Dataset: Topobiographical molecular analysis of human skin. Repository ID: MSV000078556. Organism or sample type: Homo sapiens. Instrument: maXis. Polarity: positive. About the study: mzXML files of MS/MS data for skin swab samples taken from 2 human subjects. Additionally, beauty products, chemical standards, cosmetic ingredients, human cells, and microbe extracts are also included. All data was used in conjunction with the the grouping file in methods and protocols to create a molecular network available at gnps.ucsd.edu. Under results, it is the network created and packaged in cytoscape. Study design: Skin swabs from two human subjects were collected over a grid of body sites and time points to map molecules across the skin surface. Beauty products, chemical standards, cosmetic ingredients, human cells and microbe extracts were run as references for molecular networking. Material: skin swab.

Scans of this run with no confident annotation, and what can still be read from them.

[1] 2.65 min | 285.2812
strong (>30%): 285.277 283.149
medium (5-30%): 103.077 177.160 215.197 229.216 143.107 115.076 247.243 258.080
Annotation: Tentative composition C18H37O2+. This scan alone may not settle the call.

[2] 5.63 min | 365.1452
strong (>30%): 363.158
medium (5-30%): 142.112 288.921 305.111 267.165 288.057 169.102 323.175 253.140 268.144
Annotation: Tentative composition C19H22N2NaO4+. This ion alone may not settle the call.

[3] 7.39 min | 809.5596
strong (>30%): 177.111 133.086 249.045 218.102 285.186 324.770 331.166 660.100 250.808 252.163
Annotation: Tentative composition C40H82NaO14+. This ion alone may not settle the call.

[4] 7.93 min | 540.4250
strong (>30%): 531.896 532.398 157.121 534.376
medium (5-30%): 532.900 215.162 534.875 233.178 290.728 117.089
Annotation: Tentative composition C29H59NNaO6+. This ion alone may not settle the call.

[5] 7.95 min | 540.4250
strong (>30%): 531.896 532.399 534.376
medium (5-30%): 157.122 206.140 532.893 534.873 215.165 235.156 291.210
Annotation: Tentative composition C29H59NNaO6+. This ion alone may not settle the call.

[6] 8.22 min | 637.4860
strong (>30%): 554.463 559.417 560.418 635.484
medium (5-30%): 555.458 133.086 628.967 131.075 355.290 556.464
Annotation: Tentative composition C34H69O10+. This ion alone may not settle the call.

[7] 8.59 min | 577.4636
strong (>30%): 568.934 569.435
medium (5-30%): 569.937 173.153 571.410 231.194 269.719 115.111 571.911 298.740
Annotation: Tentative composition C32H65O8+.

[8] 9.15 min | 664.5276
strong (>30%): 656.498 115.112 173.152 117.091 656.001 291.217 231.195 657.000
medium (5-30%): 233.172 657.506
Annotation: Tentative composition C36H74NO9+. This scan alone may not settle the call.

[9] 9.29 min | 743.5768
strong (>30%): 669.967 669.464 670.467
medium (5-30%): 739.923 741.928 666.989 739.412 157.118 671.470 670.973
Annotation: Tentative composition C42H80NO9+. What was isolated is the M+1 isotope of that ion.

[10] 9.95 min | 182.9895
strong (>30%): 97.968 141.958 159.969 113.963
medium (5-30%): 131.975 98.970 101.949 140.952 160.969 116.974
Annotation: Likely inorganic or metal-containing ion. (p = 0.80)

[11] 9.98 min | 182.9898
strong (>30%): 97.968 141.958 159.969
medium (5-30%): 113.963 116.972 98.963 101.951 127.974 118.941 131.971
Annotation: Likely inorganic or metal-containing ion. (p = 0.80)
